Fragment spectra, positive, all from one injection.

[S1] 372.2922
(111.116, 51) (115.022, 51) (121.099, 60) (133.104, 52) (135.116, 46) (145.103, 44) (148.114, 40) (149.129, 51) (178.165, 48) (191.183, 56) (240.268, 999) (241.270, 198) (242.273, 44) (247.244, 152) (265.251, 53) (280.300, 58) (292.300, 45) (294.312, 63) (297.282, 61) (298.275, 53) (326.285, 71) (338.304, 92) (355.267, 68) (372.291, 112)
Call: Tentative formulas, best first: C21H42NO2S+, score 0.72. If right, neutral C21H41NO2S, [M+H]+. Under C21H42NO2S+: peaks explained: 355.267 C21H39O2S+, 338.304 C21H40NO2+, 326.285 C20H40NS+, 298.275 C18H36NO2+, 292.300 C20H38N+, 280.300 C19H38N+, 265.251 C18H33O+, 240.268 C16H34N+, 148.114 C7H18NS+, 145.103 C8H17S+, 135.116 C10H15+, 133.104 C7H17S+, 111.116 C8H15+. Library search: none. Eluted at 720 s.

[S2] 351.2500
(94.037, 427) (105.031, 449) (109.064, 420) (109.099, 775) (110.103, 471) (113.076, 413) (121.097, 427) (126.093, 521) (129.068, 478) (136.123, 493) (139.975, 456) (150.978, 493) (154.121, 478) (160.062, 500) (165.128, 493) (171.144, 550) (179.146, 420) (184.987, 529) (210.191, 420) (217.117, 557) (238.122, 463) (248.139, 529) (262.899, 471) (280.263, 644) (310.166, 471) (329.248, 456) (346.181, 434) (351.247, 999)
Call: Best ion formula, uncertain: C19H36NaO4+. Another ion of the same compound would help confirm this. Some main peaks are unassigned, so the spectrum may be mixed. Eluted at 739 s.

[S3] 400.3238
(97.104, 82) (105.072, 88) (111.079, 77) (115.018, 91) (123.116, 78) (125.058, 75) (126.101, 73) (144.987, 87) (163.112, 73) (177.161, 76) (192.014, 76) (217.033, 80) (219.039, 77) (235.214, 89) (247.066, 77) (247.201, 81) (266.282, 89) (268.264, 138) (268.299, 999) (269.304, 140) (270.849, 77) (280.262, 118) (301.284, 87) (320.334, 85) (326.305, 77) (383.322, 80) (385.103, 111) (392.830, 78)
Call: By mass alone: 163.112 C11H15O+, 123.116 C9H15+. Tentative formulas, best first: C23H46NO2S+, score 0.44. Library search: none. Eluted at 754 s.

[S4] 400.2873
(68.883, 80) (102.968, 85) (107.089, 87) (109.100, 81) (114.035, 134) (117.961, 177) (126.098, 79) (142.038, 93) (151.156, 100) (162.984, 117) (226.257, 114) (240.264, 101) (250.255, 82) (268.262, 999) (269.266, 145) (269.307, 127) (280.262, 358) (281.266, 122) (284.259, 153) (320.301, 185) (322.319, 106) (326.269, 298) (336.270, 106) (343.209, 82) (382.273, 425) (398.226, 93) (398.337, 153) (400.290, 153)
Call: Best ion formula, uncertain: C22H42NO3S+. Estimated probability 0.52. Eluted at 779 s.
Peaks: 400.290: precursor; 336.270: C21H38NS+ loss of CH2O2 + H2O; 326.269: C19H36NO3+ loss of C3H6S; 284.259: C17H34NO2+; 280.262: C18H34NO+; 268.262: C17H34NO+; 109.100: C8H13+

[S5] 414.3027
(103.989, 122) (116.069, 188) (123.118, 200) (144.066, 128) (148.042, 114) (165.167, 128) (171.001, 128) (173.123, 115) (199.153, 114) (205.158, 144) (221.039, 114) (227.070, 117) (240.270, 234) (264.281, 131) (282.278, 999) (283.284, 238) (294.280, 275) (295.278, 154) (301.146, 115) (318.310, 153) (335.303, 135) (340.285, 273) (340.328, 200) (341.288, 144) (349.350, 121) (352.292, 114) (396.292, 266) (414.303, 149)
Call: Best ion formula, uncertain: C23H44NO3S+. Eluted at 800 s.

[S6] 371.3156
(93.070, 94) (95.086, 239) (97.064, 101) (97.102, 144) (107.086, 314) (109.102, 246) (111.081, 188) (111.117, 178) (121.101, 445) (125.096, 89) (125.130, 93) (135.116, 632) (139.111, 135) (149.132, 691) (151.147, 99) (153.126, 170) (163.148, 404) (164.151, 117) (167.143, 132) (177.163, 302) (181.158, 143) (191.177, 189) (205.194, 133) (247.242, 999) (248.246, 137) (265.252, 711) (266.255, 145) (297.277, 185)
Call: Best ion formula, uncertain: C22H43O4+. Estimated probability 0.76. Eluted at 805 s.
Peaks: 297.277: C19H37O2+ loss of C3H6O2; 265.252: C18H33O+; 181.158: C12H21O+; 177.163: C13H21+; 167.143: C11H19O+; 163.148: C12H19+; 153.126: C10H17O+; 151.147: C11H19+; 149.132: C11H17+; 139.111: C9H15O+; 135.116: C10H15+; 125.096: C8H13O+; 121.101: C9H13+; 111.117: C8H15+; 111.081: C7H11O+; 107.086: C8H11+; 97.064: C6H9O+; 95.086: C7H11+; 93.070: C7H9+

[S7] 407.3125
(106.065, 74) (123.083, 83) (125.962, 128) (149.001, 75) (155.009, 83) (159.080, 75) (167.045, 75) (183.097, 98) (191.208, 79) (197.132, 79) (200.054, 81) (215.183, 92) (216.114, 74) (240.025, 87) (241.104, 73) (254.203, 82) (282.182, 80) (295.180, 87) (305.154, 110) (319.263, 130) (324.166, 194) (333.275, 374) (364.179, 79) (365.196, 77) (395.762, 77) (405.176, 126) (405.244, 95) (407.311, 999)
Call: Best ion formula, uncertain: C23H44NaO4+. Another ion of the same compound would help confirm this. Eluted at 817 s.

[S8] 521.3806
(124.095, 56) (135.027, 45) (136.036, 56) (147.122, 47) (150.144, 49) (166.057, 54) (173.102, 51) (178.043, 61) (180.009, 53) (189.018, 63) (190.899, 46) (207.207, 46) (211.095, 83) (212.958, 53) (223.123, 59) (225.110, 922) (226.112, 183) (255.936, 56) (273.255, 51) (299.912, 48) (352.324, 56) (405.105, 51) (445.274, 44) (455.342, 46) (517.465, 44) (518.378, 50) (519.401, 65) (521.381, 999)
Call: Best ion formula, uncertain: C29H54NaO6+. Estimated probability 0.54. Eluted at 831 s.
Peaks: 521.381: precursor; 225.110: C10H18NaO4+; 211.095: C11H15O4+
Chance of each structure for C29H54O6 [M+Na]+: CCCCCCCC(=O)OCC(C)(COC(=O)CCCCCCC)COC(=O)CCCCCCC (34%); something else (66%)

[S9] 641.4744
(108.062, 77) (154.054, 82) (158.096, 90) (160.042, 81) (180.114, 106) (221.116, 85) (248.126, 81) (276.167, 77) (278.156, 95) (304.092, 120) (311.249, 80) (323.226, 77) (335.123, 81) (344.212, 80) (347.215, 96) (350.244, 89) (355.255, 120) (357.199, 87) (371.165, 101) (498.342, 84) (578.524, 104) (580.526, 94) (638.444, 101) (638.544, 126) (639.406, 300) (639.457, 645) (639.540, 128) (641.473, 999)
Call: By mass alone: 158.096 C11H12N+. Formula: undetermined. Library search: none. Eluted at 832 s.

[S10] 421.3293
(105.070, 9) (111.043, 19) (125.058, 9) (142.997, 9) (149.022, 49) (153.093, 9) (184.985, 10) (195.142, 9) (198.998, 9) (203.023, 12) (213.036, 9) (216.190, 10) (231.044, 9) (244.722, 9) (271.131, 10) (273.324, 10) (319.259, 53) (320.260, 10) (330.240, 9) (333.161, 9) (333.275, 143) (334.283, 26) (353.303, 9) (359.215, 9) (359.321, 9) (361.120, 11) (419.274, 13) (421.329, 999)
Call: By mass alone: 142.997 C5H3O5+, 105.070 C8H9+. Formula: undetermined. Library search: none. Eluted at 833 s.

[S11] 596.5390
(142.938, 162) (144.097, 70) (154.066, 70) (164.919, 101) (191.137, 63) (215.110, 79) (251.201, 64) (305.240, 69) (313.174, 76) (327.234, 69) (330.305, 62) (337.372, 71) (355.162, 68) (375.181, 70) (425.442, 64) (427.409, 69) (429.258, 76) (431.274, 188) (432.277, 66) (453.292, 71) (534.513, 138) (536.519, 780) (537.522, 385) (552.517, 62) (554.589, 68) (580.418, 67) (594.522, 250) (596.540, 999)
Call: Neutral losses: C2H4O2 to 536.519. Tentative formulas, best first: C40H70NO2+, score 0.76. If right, neutral C40H69NO2, [M+H]+. Under C40H70NO2+: fragment formulas: 536.519 C38H66N+, 251.201 C16H27O2+. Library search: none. Eluted at 835 s.

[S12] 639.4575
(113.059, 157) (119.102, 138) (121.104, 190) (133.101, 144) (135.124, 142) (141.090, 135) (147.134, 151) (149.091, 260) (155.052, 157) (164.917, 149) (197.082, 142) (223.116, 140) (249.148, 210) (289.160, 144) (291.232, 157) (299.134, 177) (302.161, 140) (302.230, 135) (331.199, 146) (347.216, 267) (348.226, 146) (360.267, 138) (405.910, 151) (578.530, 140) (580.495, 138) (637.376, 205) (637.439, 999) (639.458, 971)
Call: By mass alone: 149.091 C5H13N2O3+, 133.101 C10H13+. Formula: undetermined. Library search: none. Eluted at 841 s.

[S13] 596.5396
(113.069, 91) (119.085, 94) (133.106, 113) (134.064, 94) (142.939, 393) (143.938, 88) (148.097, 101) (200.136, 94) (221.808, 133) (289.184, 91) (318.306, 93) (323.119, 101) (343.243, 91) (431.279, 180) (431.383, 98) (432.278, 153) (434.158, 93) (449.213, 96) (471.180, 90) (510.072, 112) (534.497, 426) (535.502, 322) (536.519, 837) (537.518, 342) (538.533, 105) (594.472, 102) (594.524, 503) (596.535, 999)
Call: Neutral losses: C2H4O2 to 536.519. By mass alone: 148.097 C6H14NO3+, 119.085 C9H11+. Formula: undetermined. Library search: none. Eluted at 856 s.

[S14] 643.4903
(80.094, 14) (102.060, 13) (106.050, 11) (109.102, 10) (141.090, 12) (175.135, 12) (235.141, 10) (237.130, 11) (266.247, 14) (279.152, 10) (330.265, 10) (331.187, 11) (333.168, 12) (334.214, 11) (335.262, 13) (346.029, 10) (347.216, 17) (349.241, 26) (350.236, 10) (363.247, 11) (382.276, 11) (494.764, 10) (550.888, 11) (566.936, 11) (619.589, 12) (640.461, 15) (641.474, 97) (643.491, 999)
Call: By mass alone: 109.102 C8H13+, 106.050 C3H8NO3+. Formula: undetermined. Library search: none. Eluted at 865 s.

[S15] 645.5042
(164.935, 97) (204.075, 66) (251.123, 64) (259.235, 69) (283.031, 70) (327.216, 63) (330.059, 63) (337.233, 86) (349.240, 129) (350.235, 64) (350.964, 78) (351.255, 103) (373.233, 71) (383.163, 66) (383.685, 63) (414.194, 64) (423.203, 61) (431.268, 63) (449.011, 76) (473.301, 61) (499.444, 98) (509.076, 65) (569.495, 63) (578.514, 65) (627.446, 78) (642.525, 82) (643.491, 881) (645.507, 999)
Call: Neutral losses: C6H10O4 to 499.444. Tentative formulas, best first: C35H69N2O8+, score 0.09. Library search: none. Eluted at 882 s.

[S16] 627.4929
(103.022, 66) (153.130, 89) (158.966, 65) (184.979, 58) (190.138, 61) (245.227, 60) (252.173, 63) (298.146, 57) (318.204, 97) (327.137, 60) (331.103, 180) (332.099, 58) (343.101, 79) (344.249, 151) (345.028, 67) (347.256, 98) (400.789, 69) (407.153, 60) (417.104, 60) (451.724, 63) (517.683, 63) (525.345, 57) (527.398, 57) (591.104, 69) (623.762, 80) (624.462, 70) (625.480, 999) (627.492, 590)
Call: Tentative formulas, best first: C35H67N2O7+, score 0.09. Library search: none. Eluted at 899 s.

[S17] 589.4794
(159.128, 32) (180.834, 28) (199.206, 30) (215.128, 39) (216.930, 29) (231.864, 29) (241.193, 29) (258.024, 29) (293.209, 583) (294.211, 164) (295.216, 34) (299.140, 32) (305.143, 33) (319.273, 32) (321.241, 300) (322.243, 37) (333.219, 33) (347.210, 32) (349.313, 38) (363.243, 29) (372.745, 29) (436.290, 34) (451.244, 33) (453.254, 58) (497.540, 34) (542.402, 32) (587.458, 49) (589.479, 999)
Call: Best ion formula, uncertain: C35H66NaO5+. Estimated probability 0.52. Eluted at 900 s.
Peaks: 589.479: precursor; 215.128: C11H19O4+; 199.206: C13H27O+

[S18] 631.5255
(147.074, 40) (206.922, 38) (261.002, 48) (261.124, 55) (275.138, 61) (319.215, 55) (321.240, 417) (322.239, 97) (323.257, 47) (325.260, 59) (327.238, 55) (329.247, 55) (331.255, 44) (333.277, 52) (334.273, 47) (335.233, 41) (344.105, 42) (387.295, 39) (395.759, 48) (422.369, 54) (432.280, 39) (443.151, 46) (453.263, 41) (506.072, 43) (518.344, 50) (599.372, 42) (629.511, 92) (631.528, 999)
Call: Tentative formulas, best first: C35H71N2O7+, score 0.19. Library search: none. Eluted at 934 s.

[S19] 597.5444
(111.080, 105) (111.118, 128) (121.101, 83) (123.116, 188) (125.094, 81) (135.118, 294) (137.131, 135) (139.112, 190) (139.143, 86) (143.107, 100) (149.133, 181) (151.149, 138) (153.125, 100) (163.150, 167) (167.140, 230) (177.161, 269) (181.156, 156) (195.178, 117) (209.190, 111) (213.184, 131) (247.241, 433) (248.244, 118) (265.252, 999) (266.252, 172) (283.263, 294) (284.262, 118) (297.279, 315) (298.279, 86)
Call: Ion C37H73O5+, likely [M+H]+ of C37H72O5; structure open. Likely class: Fatty Acyls. Estimated probability 0.82. Eluted at 944 s.
Peaks: 297.279: C19H37O2+; 283.263: C18H35O2+; 265.252: C18H33O+; 247.241: C18H31+; 213.184: C13H25O2+; 209.190: C14H25O+; 151.149: C11H19+; 149.133: C11H17+; 143.107: C8H15O2+; 139.112: C9H15O+; 123.116: C9H15+; 121.101: C9H13+; 111.080: C7H11O+
Chance of each structure for C37H72O5 [M+H]+: (18-methoxy-18-oxooctadecan-7-yl) 12-hydroxyoctadecanoate, CCCCCCC(O)CCCCCCCCCCC(=O)OC(CCCCCC)CCCCCCCCCCC(=O)OC (26%); something else (74%)

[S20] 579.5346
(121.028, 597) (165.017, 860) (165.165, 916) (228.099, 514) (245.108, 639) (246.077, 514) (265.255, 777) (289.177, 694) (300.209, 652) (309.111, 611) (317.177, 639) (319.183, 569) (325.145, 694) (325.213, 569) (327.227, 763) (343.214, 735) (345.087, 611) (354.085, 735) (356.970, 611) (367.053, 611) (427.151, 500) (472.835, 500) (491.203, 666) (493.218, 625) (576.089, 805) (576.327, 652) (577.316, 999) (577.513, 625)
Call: Best ion formula, uncertain: C37H71O4+. Another ion of the same compound would help confirm this. Eluted at 946 s.

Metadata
Organisms in the study include: Homo sapiens, Rattus norvegicus
Mass spectrometer: maXis
Preparation in this study: Stool extracts, C18 reversed-phase UHPLC, Bruker maXis Impact QTOF, positive polarity LC-MS/MS.
Method: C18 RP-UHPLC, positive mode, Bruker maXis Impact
Material: stool
Project: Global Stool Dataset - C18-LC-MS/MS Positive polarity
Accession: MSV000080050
